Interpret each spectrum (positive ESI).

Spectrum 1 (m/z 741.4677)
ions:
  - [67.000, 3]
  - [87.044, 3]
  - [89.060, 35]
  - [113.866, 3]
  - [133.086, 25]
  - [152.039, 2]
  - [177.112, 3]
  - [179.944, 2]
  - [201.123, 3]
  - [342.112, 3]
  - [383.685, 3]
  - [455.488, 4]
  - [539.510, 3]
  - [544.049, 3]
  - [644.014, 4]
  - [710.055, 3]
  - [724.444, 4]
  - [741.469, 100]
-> Losses from the precursor: NH3 to 724.444. Fragments with one fitting formula: 89.060 C4H9O2+, 87.044 C4H7O2+. RT 8.2 min.

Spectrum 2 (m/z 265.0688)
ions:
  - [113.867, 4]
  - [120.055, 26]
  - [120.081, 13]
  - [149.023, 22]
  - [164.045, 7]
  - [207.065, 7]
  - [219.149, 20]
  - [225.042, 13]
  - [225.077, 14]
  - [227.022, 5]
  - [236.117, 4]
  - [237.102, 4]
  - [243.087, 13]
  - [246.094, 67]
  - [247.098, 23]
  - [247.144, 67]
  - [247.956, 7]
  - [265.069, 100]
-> Fragments with one fitting formula: 120.055 C6H6N3+. RT 8.2 min.

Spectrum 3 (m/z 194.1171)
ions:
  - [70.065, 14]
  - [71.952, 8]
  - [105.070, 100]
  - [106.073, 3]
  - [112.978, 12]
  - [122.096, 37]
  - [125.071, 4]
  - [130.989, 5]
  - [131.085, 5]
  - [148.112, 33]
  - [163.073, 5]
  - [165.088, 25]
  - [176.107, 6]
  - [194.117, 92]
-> Ion formula probably C11H16NO2+. The call may need more than this one scan. Confidence 0.70. RT 8.2 min.
Peak formulas, by exact mass: 194.117 = C11H16NO2+ (precursor); 176.107 = C11H14NO+; 148.112 = C10H14N+; 131.085 = C10H11+; 122.096 = C8H12N+; 105.070 = C8H9+; 70.065 = C4H8N+

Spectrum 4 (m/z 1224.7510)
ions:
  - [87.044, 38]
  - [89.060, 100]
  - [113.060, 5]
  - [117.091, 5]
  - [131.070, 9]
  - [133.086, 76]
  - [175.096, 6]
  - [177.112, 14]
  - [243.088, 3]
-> Likely formula C54H110O28 ([M+NH4]+, ion C54H114NO28+). Confidence 0.76. RT 8.3 min.
Peak formulas, by exact mass: 177.112 = C8H17O4+; 175.096 = C8H15O4+; 133.086 = C6H13O3+; 131.070 = C6H11O3+; 117.091 = C6H13O2+; 113.060 = C6H9O2+; 89.060 = C4H9O2+; 87.044 = C4H7O2+
Possible structures for C54H110O28 [M+NH4]+ (probability): heptacosaethylene glycol, OCCOCCOCCOCCOCCOCCOCCOCCOCCOCCOCCOCCOCCOCCOCCOCCOCCOCCOCCOCCOCCOCCOCCOCCOCCOCCOCCO (43%); not listed (57%)

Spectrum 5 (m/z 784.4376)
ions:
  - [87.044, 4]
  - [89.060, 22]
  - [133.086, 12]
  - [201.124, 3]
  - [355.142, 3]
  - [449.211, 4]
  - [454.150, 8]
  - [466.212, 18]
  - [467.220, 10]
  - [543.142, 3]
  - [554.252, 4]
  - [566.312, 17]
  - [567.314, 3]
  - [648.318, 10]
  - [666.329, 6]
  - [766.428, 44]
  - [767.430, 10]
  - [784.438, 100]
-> Losses from the precursor: H2O to 766.428. Fragments with one fitting formula: 89.060 C4H9O2+, 87.044 C4H7O2+. RT 8.3 min.

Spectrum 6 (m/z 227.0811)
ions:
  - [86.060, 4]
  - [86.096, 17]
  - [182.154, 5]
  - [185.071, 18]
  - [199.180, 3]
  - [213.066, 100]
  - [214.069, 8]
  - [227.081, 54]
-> Ion formula probably C13H11N2O2+. The call may need more than this one scan. Confidence 0.80. RT 8.4 min.
Peak formulas, by exact mass: 227.081 = C13H11N2O2+ (precursor); 213.066 = C12H9N2O2+; 185.071 = C11H9N2O+
Possible structures for C13H10N2O2 [M+H]+ (probability): methyl 9H-pyrido[3,4-b]indole-3-carboxylate, COC(=O)c1cc2c(cn1)[nH]c1ccccc12 (30%); COC(=O)c1nccc2c1[nH]c1ccccc12 (16%); not listed (54%)

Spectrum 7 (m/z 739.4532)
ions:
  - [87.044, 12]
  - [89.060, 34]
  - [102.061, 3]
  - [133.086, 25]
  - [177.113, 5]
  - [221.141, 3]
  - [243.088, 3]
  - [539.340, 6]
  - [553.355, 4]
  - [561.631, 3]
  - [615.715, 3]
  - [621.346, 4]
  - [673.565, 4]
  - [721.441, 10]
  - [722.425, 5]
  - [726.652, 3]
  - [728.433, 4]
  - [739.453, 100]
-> Losses from the precursor: NH3 to 722.425, H2O to 721.441. Fragments with one fitting formula: 89.060 C4H9O2+, 87.044 C4H7O2+. RT 8.4 min.

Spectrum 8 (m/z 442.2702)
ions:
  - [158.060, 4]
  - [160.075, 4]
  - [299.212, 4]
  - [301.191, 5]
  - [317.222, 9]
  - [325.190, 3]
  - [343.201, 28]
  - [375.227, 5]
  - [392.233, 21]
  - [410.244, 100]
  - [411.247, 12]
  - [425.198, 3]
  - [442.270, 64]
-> Ion formula probably C25H36N3O4+. Confidence 0.85. RT 8.5 min.
Peak formulas, by exact mass: 442.270 = C25H36N3O4+ (precursor); 410.244 = C24H32N3O3+; 392.233 = C24H30N3O2+; 375.227 = C21H31N2O4+; 343.201 = C20H27N2O3+; 317.222 = C19H29N2O2+; 301.191 = C18H25N2O2+; 299.212 = C19H27N2O+; 160.075 = C10H10NO+; 158.060 = C10H8NO+
Possible structures for C25H35N3O4 [M+H]+ (probability): Rubrumline F, C=CC(C)(C)c1[nH]c2ccc(CC(O)C(C)(C)OC)cc2c1CC1NC(=O)C(C)NC1=O (11%); not listed (89%)

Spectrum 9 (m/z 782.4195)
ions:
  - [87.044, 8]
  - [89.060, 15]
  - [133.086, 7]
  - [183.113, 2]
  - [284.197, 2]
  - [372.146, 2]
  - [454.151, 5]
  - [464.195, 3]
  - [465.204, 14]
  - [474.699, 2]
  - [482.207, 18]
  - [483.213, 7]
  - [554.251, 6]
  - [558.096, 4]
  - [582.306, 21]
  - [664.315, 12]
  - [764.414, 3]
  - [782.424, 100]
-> Fragments with one fitting formula: 89.060 C4H9O2+, 87.044 C4H7O2+. RT 8.5 min.

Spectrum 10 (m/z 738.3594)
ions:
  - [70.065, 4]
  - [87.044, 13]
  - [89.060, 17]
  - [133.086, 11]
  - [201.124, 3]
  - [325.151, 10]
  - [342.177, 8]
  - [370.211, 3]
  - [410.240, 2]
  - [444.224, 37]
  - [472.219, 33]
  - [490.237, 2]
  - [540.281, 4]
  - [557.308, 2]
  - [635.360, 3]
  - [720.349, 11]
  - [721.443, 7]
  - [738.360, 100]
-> Ion formula probably C40H48N7O7+. Confidence 0.57. RT 8.5 min.
Peak formulas, by exact mass: 738.360 = C40H48N7O7+ (precursor); 720.349 = C40H46N7O6+; 635.360 = C39H47N4O4+; 540.281 = C28H38N5O6+; 472.219 = C23H30N5O6+; 444.224 = C22H30N5O5+; 410.240 = C19H32N5O5+; 342.177 = C14H24N5O5+; 325.151 = C14H21N4O5+; 201.124 = C9H17N2O3+; 87.044 = C4H7O2+; 70.065 = C4H8N+

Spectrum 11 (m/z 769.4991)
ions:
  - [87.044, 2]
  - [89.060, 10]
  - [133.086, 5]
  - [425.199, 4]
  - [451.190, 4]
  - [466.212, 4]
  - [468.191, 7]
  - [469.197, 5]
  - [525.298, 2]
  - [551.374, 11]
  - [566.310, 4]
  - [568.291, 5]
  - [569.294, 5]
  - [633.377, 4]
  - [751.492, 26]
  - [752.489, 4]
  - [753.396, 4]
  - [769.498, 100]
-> Fragments with one fitting formula: 133.086 C6H13O3+, 89.060 C4H9O2+, 87.044 C4H7O2+. RT 8.6 min.

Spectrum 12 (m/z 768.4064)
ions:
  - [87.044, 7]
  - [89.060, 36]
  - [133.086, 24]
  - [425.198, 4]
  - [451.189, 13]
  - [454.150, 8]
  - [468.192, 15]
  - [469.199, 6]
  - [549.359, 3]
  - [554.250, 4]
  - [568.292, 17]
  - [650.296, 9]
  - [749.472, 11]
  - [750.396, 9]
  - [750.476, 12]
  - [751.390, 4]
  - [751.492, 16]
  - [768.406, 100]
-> Losses from the precursor: H2O to 750.396. Fragments with one fitting formula: 133.086 C6H13O3+, 89.060 C4H9O2+, 87.044 C4H7O2+. RT 8.6 min.

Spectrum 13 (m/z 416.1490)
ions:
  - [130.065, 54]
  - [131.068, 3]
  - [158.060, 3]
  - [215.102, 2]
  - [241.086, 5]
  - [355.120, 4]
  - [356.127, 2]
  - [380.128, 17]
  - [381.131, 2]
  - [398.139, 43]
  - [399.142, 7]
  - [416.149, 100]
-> Likely formula C25H21NO5 ([M+H]+, ion C25H22NO5+). Confidence 0.74. RT 8.6 min.
Peak formulas, by exact mass: 416.149 = C25H22NO5+ (precursor); 398.139 = C25H20NO4+; 380.128 = C25H18NO3+; 356.127 = C23H18NO3+; 241.086 = C15H13O3+; 158.060 = C10H8NO+; 130.065 = C9H8N+

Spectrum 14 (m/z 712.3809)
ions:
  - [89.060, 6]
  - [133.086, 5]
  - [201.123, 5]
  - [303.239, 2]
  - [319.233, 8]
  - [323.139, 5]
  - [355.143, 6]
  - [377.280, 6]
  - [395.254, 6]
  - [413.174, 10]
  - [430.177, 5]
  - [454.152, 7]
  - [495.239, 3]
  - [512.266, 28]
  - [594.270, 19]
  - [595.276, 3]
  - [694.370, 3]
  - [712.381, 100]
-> Fragments with one fitting formula: 133.086 C6H13O3+, 89.060 C4H9O2+. RT 8.7 min.

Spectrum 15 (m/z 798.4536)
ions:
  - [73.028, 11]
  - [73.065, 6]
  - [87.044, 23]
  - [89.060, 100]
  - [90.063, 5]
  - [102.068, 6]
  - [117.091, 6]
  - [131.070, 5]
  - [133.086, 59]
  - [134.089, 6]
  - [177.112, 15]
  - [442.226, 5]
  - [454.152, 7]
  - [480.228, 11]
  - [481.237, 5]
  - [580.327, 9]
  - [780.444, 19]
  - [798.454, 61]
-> Losses from the precursor: H2O to 780.444. Fragments with one fitting formula: 117.091 C6H13O2+, 89.060 C4H9O2+, 87.044 C4H7O2+, 73.065 C4H9O+, 73.028 C3H5O2+. RT 8.7 min.

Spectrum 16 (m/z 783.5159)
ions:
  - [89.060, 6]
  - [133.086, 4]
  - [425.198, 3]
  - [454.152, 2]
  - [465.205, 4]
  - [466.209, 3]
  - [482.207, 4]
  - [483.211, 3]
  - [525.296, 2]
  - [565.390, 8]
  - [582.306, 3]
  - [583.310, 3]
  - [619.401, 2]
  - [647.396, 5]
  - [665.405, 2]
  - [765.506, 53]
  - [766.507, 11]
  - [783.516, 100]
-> Losses from the precursor: H2O to 765.506. Fragments with one fitting formula: 89.060 C4H9O2+. RT 8.8 min.

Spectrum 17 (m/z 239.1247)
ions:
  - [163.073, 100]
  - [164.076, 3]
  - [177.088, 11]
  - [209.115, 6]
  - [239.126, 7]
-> Not annotated. RT 8.8 min.

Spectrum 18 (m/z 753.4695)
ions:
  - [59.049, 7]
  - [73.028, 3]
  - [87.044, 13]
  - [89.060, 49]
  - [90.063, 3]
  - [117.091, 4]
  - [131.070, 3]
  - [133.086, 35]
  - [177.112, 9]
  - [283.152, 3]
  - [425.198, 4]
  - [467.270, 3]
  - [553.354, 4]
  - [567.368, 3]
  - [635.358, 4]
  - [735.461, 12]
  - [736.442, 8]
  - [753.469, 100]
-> Losses from the precursor: NH3 to 736.442, H2O to 735.461. Fragments with one fitting formula: 133.086 C6H13O3+, 131.070 C6H11O3+, 117.091 C6H13O2+, 89.060 C4H9O2+, 87.044 C4H7O2+, 73.028 C3H5O2+, 59.049 C3H7O+. RT 8.8 min.

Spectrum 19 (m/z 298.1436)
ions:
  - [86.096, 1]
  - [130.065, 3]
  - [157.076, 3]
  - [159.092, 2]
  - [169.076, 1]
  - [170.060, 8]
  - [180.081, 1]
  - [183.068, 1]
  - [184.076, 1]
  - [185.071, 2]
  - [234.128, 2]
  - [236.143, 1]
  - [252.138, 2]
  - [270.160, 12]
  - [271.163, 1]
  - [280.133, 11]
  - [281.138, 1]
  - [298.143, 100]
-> Ion formula probably C18H20NO3+. Confidence 0.74. RT 8.8 min.
Peak formulas, by exact mass: 298.143 = C18H20NO3+ (precursor); 280.133 = C18H18NO2+; 252.138 = C17H18NO+; 236.143 = C17H18N+; 234.128 = C17H16N+; 184.076 = C12H10NO+; 180.081 = C13H10N+; 170.060 = C11H8NO+; 130.065 = C9H8N+; 86.096 = C5H12N+

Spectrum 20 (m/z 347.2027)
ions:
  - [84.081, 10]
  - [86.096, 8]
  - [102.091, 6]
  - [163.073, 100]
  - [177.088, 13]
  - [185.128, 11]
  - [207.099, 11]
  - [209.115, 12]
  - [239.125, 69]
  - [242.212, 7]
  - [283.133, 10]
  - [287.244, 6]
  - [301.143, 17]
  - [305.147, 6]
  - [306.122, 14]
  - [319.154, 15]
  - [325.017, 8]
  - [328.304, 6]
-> Fragments with one fitting formula: 102.091 C5H12NO+, 86.096 C5H12N+, 84.081 C5H10N+. RT 8.9 min.

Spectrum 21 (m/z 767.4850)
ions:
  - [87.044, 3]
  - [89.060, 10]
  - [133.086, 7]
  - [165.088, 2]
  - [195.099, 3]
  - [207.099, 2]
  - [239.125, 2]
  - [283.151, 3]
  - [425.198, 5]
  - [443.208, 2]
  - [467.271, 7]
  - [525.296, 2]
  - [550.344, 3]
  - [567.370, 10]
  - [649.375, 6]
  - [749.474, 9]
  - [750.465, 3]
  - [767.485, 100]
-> Losses from the precursor: H2O to 749.474. Fragments with one fitting formula: 133.086 C6H13O3+, 89.060 C4H9O2+, 87.044 C4H7O2+. RT 8.9 min.

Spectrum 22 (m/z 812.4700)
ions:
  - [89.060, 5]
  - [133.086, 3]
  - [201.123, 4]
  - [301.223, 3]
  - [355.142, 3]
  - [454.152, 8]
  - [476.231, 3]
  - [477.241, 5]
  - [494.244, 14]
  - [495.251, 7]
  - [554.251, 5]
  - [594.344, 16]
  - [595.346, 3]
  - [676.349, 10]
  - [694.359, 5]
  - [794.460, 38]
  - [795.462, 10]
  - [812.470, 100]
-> Losses from the precursor: H2O to 794.460. Fragments with one fitting formula: 133.086 C6H13O3+, 89.060 C4H9O2+. RT 8.9 min.

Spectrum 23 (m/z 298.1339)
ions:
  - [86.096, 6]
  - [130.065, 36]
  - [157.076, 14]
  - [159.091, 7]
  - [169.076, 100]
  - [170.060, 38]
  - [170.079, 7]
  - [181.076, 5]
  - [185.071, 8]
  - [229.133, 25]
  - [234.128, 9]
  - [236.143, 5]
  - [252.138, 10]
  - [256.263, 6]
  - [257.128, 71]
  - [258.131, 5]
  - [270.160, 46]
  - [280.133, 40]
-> Fragments with one fitting formula: 159.091 C10H11N2+, 130.065 C9H8N+, 86.096 C5H12N+. RT 8.9 min.

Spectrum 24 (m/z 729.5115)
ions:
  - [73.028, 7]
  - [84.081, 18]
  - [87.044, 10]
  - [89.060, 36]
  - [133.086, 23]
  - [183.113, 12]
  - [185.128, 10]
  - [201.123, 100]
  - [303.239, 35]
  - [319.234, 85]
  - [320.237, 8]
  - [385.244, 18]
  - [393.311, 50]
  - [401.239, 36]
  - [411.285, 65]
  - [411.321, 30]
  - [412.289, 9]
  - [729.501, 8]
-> Fragments with one fitting formula: 133.086 C6H13O3+, 89.060 C4H9O2+, 87.044 C4H7O2+, 84.081 C5H10N+, 73.028 C3H5O2+. RT 8.9 min.

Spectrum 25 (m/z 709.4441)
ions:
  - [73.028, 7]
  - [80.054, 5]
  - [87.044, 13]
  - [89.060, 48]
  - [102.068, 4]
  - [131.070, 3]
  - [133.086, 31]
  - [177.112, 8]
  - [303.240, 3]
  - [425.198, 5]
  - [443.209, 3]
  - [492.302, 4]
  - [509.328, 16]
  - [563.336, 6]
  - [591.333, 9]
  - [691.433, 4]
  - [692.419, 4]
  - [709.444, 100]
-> Fragments with one fitting formula: 133.086 C6H13O3+, 131.070 C6H11O3+, 89.060 C4H9O2+, 87.044 C4H7O2+, 73.028 C3H5O2+. RT 8.9 min.

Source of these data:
Species: Micromonospora chokoriensis
Instrument: Q Exactive
Run details: extract: Bligh and Dyer extraction, lower layer, methanol reconstituted; medium: A1 agar; method: Q Exactive
Title: Micromonospora DesFerrioxamines
